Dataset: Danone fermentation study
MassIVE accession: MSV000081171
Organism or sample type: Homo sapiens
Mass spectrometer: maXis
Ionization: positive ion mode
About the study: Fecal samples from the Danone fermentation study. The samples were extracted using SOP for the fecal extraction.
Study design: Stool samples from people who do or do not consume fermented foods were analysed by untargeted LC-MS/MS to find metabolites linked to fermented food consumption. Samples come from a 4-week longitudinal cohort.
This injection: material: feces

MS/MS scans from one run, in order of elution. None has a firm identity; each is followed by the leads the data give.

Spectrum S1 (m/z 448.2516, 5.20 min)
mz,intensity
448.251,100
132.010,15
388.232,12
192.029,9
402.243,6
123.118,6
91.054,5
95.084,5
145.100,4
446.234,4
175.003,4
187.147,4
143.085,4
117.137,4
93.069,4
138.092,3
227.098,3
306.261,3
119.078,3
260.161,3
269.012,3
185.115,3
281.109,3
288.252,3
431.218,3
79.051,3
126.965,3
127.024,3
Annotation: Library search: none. Formula: undetermined. Mass differences fit CH2O2 to 402.243. Fragments with one fitting formula: 145.100 C11H13+, 143.085 C11H11+, 138.092 C8H12NO+, 93.069 C7H9+, 91.054 C7H7+. Possible markers: 91.054 (benzyl or tropylium).

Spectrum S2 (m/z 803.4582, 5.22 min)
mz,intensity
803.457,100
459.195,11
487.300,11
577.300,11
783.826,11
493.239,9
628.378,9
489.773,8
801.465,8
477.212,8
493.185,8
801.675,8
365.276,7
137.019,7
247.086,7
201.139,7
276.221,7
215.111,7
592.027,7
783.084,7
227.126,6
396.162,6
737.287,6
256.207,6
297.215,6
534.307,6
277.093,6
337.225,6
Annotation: Tentative composition C42H68NaO13+. This ion alone may not settle the call.

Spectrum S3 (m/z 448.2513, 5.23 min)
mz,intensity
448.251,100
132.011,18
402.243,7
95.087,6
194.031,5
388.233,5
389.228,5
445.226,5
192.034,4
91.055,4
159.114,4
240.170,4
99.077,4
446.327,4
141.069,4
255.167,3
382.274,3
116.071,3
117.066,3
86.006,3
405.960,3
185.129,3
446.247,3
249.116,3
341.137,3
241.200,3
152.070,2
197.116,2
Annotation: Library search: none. Formula: undetermined. Fragments with one fitting formula: 141.069 C11H9+, 117.066 C4H9N2O2+, 116.071 C5H10NO2+.

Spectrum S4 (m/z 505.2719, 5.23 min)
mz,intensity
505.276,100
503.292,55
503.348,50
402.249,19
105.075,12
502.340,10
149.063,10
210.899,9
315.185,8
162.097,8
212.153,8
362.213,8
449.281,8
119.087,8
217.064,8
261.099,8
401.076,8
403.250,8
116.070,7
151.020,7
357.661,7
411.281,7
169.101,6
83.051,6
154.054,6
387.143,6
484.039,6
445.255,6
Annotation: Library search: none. Formula: undetermined. Fragments with one fitting formula: 169.101 C13H13+, 116.070 C5H10NO2+.

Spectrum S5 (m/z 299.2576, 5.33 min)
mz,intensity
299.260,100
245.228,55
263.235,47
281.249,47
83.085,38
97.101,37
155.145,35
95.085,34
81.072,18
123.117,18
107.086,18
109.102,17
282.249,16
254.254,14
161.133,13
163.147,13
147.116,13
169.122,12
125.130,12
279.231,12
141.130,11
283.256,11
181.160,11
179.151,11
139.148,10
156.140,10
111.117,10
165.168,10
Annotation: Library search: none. Formula: undetermined. Mass differences fit 2 H2O to 263.235. Fragments with one fitting formula: 169.122 C10H17O2+, 139.148 C10H19+, 123.117 C9H15+, 111.117 C8H15+, 97.101 C7H13+, 95.085 C7H11+, 83.085 C6H11+.

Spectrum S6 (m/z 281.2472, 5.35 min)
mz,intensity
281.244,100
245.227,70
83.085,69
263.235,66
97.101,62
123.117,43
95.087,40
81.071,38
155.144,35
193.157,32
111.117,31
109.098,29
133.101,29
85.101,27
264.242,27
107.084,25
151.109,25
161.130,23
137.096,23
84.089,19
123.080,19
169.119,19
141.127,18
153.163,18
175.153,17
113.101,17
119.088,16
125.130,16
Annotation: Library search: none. Candidate ion formulas, none certain: C18H33O2+ (score 0.86, explains 54%). Under C18H33O2+: peaks explained: 263.235 C18H31O+, 245.227 C18H29+, 153.163 C11H21+, 141.127 C9H17O+, 137.096 C9H13O+, 133.101 C10H13+, 123.117 C9H15+, 123.080 C8H11O+, 111.117 C8H15+, 97.101 C7H13+, 85.101 C6H13+, 83.085 C6H11+. Mass differences fit H2O to 263.235.

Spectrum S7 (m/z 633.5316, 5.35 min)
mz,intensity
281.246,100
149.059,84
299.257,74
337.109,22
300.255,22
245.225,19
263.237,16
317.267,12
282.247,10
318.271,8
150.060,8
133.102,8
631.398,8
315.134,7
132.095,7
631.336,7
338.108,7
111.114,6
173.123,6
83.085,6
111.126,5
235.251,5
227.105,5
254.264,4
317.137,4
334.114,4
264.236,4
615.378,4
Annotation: Tentative composition C36H73O8+. Confidence 0.67.
Fragment ions: 83.085 C6H11+ | 149.059 C9H9O2+ | 245.225 C18H29+ | 263.237 C18H31O+ | 281.246 C18H33O2+ | 299.257 C18H35O3+ | 317.267 C18H37O4+

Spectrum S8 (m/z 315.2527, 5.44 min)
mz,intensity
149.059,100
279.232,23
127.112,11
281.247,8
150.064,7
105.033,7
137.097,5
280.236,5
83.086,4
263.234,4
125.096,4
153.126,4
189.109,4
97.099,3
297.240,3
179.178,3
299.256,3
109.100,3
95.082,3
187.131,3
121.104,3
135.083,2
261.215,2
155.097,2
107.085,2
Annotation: Likely formula C18H34O4 ([M+H]+, ion C18H35O4+).

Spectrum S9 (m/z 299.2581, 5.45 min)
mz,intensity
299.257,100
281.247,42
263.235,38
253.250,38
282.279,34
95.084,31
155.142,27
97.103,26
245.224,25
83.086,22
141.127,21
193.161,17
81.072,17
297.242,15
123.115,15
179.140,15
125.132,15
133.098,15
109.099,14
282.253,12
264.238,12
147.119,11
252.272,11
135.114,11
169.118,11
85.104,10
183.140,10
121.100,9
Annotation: Composition C18H35O3+; not identified further. A better scan would help confirm this.

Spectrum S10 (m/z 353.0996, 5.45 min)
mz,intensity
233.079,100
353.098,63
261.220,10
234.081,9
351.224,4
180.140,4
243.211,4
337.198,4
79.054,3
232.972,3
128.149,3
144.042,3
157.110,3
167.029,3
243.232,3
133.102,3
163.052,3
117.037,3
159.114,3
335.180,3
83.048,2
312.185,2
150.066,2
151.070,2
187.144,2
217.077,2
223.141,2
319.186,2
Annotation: Likely formula C18H18O6 ([M+Na]+, ion C18H18NaO6+). A better scan would help confirm this. Confidence 0.84.
Fragment ions: 233.079 C11H14NaO4+ | 353.098 C18H18NaO6+ (precursor)
Structure candidates for C18H18O6 [M+Na]+, most likely first: O=C(OCCOCCOC(=O)c1ccccc1O)c1ccccc1 (in silico) (0.18) | other (0.82)

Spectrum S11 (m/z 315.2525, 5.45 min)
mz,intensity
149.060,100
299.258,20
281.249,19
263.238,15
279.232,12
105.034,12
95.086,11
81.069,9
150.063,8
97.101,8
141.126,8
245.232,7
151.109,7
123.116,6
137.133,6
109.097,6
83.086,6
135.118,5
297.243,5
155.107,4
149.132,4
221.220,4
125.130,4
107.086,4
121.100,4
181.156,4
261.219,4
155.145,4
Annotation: Likely formula C18H34O4 ([M+H]+, ion C18H35O4+).

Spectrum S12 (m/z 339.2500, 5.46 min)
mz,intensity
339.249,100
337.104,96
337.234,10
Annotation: Tentative composition C18H36NaO4+.

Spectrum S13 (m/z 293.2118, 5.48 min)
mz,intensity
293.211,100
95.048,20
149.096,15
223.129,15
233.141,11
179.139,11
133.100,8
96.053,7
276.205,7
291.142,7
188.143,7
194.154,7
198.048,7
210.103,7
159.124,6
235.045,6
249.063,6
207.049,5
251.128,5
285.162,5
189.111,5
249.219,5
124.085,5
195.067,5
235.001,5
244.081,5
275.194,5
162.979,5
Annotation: Composition C18H29O3+; not identified further. A better scan would help confirm this.

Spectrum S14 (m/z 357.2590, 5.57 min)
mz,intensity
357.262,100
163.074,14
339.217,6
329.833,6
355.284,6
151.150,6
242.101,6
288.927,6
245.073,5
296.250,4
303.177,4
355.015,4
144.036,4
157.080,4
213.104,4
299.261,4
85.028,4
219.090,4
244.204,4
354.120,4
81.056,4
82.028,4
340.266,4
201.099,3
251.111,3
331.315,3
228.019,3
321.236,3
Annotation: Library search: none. Formula: undetermined. Mass differences fit 2 H2O to 321.236. Fragments with one fitting formula: 85.028 C4H5O2+, 82.028 C4H4NO+.

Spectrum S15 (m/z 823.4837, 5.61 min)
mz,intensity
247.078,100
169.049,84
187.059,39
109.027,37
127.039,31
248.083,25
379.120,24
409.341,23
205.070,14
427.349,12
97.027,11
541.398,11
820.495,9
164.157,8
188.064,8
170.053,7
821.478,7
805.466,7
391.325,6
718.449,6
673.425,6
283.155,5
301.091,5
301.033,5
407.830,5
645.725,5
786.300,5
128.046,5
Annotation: Tentative composition C44H71O14+. A better scan would help confirm this.

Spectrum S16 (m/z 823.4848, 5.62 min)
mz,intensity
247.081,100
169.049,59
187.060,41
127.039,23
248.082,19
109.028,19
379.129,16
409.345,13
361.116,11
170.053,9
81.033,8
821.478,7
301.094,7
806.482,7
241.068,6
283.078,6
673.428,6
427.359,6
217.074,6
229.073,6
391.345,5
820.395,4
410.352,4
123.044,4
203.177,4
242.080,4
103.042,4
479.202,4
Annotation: Tentative composition C44H71O14+. Confidence 0.83.
Fragment ions: 81.033 C5H5O+ | 109.028 C6H5O2+ | 123.044 C7H7O2+ | 127.039 C6H7O3+ | 169.049 C8H9O4+ | 187.060 C8H11O5+ | 247.081 C10H15O7+ | 409.345 C29H45O+ | 673.428 C39H61O9+
Structure candidates for C44H70O14 [M+H]+, most likely first: CC(=O)OCC1OC(OC2C(O)C(CO)OC(OC3CCC4(C)C(CCC5(C)C4CC=C4C6CC(C)(C)CCC6(C(=O)O)CCC45C)C3(C)C)C2O)C(O)C(O)C1O (0.10) | other (0.90)

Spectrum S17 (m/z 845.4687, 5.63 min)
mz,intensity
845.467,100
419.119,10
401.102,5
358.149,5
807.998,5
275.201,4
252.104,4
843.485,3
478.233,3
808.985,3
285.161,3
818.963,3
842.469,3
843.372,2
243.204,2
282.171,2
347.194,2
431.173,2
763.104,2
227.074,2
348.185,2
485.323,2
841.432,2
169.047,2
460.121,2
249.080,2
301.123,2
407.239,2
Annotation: Tentative composition C44H70NaO14+. This ion alone may not settle the call.

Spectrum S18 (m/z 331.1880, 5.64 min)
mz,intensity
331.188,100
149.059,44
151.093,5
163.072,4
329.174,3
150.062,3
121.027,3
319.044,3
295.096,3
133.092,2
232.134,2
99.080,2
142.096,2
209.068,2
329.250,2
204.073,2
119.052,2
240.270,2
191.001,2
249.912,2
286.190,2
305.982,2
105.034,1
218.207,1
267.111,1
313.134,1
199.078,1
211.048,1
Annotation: Tentative composition C18H28NaO4+. Confidence 0.61.
Fragment ions: 99.080 C6H11O+ | 149.059 C9H9O2+ | 163.072 C8H12NaO2+ | 331.188 C18H28NaO4+ (precursor)

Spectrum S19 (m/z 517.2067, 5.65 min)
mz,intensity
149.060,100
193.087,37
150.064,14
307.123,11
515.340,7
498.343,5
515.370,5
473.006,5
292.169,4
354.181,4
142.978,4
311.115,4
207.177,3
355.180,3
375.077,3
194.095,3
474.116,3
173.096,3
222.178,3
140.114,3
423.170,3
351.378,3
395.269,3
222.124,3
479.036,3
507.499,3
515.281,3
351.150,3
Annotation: Tentative composition C27H33O10+. Confidence 0.67.
Fragment ions: 149.060 C9H9O2+
Structure candidates for C27H32O10 [M+H]+, most likely first: O=C(CCCC(=O)OCCOCCOC(=O)c1ccccc1)OCCOCCOC(=O)c1ccccc1 (in silico) (0.17) | other (0.83)
